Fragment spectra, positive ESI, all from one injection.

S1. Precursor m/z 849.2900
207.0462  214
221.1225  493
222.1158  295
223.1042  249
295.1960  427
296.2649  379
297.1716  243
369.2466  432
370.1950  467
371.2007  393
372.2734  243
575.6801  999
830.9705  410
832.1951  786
Likely siloxane background ion. A better scan would help confirm this. Confidence 0.93. tR 66.8 min.

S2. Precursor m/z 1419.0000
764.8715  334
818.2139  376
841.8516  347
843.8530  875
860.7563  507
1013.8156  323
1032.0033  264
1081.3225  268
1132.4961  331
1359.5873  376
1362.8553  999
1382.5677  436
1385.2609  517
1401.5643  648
Tentative composition C77H146NO17P2+. A better scan would help confirm this. Much of the strong signal is not assigned to this ion. tR 67.2 min.

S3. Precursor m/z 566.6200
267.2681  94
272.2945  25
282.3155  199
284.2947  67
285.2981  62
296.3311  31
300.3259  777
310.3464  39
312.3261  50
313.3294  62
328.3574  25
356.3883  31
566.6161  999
Candidate ion formulas, none certain: C38H80NO+ 0.75. The first would be C38H79NO as [M+H]+. Assuming C38H80NO+: main product ions: 312.3261 C20H42NO+, 310.3464 C21H44N+, 300.3259 C19H42NO+, 296.3311 C20H42N+, 284.2947 C18H38NO+, 282.3155 C19H40N+, 267.2681 C18H35O+. tR 67.1 min.

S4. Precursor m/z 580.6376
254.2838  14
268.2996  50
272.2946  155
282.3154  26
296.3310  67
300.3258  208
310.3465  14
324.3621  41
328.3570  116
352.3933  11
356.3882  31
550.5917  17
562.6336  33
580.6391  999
C39H82NO+; most likely C39H81NO as [M+H]+. No structure assigned. Confidence 0.72. tR 66.7 min.
Peak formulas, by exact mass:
- 254.2838 = C17H36N+
- 268.2996 = C18H38N+
- 272.2946 = C17H38NO+
- 282.3154 = C19H40N+
- 296.3310 = C20H42N+
- 300.3258 = C19H42NO+
- 310.3465 = C21H44N+
- 324.3621 = C22H46N+
- 328.3570 = C21H46NO+
- 352.3933 = C24H50N+
- 356.3882 = C23H50NO+
- 550.5917 = C37H76NO+
- 580.6391 = C39H82NO+ (precursor)

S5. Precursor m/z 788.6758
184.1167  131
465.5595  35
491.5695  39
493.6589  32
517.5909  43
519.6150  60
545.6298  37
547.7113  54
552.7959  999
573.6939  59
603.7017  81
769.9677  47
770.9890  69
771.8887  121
Tentative composition C49H90NO6+. A better scan would help confirm this. Much of the strong signal is not assigned to this ion. tR 67.5 min.

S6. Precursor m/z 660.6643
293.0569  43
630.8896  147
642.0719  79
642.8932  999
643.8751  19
Ion formula C44H86NO2+; adduct and structure open. A better scan would help confirm this. tR 67.3 min.

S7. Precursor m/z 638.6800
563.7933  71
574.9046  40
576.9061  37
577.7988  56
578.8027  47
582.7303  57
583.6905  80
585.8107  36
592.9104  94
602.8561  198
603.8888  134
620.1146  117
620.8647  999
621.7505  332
Tentative composition C42H88NO2+. A better scan would help confirm this. tR 67.1 min.

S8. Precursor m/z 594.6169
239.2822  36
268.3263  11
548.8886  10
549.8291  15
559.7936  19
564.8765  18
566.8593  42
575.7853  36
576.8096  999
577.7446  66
Ion formula C39H80NO2+; adduct and structure open. A better scan would help confirm this. tR 67.1 min.

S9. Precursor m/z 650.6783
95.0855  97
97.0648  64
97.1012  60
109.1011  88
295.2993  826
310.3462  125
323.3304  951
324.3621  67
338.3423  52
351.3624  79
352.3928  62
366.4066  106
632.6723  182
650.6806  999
Tentative composition C43H88NO2+. Confidence 0.68. tR 67.5 min.
Peak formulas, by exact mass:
- 95.0855 = C7H11+
- 97.0648 = C6H9O+
- 97.1012 = C7H13+
- 109.1011 = C8H13+
- 295.2993 = C20H39O+
- 310.3462 = C21H44N+
- 323.3304 = C22H43O+
- 324.3621 = C22H46N+
- 338.3423 = C22H44NO+
- 351.3624 = C24H47O+
- 352.3928 = C24H50N+
- 366.4066 = C25H52N+
- 632.6723 = C43H86NO+
- 650.6806 = C43H88NO2+ (precursor)

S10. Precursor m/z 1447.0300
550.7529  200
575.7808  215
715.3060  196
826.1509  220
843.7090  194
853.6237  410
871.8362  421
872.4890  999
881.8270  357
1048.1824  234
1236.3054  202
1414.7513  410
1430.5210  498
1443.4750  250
Tentative composition C79H150NO17P2+. Another ion of the same compound would help confirm this. Much of the strong signal is not assigned to this ion. tR 67.0 min.

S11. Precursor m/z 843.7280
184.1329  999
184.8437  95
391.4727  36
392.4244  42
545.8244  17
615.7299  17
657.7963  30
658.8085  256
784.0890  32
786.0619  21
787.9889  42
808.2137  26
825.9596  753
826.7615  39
Ion formula C49H100N2O6P+; adduct and structure open. A better scan would help confirm this. tR 67.3 min.

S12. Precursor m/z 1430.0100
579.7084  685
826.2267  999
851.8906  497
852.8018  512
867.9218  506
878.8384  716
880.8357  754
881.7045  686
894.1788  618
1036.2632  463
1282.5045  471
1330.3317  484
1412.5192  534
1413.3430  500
Tentative composition C79H147O17P2+. Another ion of the same compound would help confirm this. Much of the strong signal is not assigned to this ion. tR 67.2 min.

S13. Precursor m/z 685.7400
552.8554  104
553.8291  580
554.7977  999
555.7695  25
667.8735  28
Likely inorganic or metal-containing ion. A better scan would help confirm this. Confidence 0.72. tR 67.5 min.

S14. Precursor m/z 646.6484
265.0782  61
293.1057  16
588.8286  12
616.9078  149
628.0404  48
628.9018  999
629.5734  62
Tentative composition C43H84NO2+. A better scan would help confirm this. Much of the strong signal is not assigned to this ion. tR 66.7 min.

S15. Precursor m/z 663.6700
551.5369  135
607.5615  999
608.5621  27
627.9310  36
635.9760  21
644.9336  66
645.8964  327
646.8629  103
Likely inorganic or metal-containing ion. Confidence 0.80. tR 66.8 min.

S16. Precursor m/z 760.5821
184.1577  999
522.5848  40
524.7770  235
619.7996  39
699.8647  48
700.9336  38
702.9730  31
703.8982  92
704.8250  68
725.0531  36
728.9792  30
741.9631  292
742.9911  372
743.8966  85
Ion formula C42H83NO8P+; adduct and structure open. A better scan would help confirm this. Much of the strong signal is not assigned to this ion. tR 67.3 min.

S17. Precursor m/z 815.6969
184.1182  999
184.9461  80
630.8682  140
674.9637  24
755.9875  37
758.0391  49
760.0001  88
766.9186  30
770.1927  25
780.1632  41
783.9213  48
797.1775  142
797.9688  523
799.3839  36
Tentative composition C47H96N2O6P+. Much of the strong signal is not assigned to this ion. tR 66.6 min.

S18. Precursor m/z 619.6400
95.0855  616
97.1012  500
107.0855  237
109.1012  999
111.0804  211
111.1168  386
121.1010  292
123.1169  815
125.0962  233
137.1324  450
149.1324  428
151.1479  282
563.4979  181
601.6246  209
Low-mass fragments fit 151.1479 C11H19+, 149.1324 C11H17+, 137.1324 C10H17+, 123.1169 C9H15+, 121.1010 C9H13+, 111.1168 C8H15+, 109.1012 C8H13+, 107.0855 C8H11+, 97.1012 C7H13+, 95.0855 C7H11+. tR 66.6 min.

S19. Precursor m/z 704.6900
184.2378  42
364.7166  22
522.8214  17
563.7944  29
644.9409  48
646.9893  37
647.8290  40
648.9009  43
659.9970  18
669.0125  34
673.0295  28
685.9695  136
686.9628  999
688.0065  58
Tentative composition C46H90NO3+. Another ion of the same compound would help confirm this. tR 67.3 min.

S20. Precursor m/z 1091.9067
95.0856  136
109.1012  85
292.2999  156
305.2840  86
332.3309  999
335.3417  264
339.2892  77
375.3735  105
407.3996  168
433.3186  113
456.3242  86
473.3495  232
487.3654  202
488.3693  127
Low-mass fragments fit 109.1012 C8H13+, 95.0856 C7H11+. tR 66.8 min.

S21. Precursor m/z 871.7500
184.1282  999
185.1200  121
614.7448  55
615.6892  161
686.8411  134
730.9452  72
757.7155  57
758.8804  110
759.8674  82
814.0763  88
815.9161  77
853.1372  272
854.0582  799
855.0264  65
Tentative composition C51H102N2O6P+. The selected precursor is its M+2 isotope peak. tR 66.9 min.

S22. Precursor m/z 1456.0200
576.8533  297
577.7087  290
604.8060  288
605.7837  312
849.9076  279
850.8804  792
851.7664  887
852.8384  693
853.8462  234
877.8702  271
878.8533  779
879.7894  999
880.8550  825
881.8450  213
Tentative composition C81H149O17P2+. Another ion of the same compound would help confirm this. Much of the strong signal is not assigned to this ion. tR 67.0 min.

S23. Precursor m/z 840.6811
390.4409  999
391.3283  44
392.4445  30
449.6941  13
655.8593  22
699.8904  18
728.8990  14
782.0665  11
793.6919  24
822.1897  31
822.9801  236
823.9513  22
Tentative composition C49H95NO7P+. Much of the strong signal is not assigned to this ion. tR 67.2 min.

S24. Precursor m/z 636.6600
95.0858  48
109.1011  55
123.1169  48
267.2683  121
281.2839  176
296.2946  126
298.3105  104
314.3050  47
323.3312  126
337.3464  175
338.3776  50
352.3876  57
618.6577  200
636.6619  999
Tentative composition C42H86NO2+. A better scan would help confirm this. Confidence 0.76. tR 67.0 min.
Peak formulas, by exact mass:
- 95.0858 = C7H11+
- 109.1011 = C8H13+
- 123.1169 = C9H15+
- 267.2683 = C18H35O+
- 281.2839 = C19H37O+
- 296.2946 = C19H38NO+
- 298.3105 = C19H40NO+
- 314.3050 = C19H40NO2+
- 323.3312 = C22H43O+
- 337.3464 = C23H45O+
- 338.3776 = C23H48N+
- 618.6577 = C42H84NO+
- 636.6619 = C42H86NO2+ (precursor)

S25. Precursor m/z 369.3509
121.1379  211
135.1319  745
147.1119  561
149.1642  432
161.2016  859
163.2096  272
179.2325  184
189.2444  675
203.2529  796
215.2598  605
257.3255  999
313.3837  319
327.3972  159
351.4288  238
Ion formula C27H45+; adduct and structure open. A better scan would help confirm this. Much of the strong signal is not assigned to this ion. tR 66.9 min.

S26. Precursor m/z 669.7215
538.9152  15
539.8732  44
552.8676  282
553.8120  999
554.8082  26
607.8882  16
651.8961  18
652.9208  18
Likely inorganic or metal-containing ion. A better scan would help confirm this. Confidence 0.52. tR 67.4 min.

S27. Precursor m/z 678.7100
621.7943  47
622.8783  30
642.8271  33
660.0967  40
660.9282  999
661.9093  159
Likely inorganic or metal-containing ion. A better scan would help confirm this. Confidence 0.78. tR 66.9 min.

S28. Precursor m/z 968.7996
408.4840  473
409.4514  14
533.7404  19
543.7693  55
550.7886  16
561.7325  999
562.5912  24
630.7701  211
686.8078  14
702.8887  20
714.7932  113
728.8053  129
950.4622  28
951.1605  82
Tentative composition C57H111NO8P+. A better scan would help confirm this. tR 67.5 min.

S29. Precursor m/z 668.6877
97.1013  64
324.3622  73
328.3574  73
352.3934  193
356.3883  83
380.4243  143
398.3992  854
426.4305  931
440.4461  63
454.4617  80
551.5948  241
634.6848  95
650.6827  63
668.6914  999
Candidate ion formulas, none certain: C43H90NO3+ 0.68. Assuming C43H90NO3+: fragment formulas: 650.6827 C43H88NO2+, 454.4617 C29H60NO2+, 440.4461 C28H58NO2+, 426.4305 C27H56NO2+, 398.3992 C25H52NO2+, 380.4243 C26H54N+, 356.3883 C23H50NO+, 352.3934 C24H50N+, 328.3574 C21H46NO+, 324.3622 C22H46N+, 97.1013 C7H13+. tR 66.9 min.

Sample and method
Organism or sample type: Homo sapiens
Instrument: LTQ Orbitrap Velos
Sample: treatment: mock infection; method: lipidomics LC-MS/MS positive mode, HSS T3 column, LTQ Orbitrap Velos; time: 12 h; material: primary human airway epithelial cells
Data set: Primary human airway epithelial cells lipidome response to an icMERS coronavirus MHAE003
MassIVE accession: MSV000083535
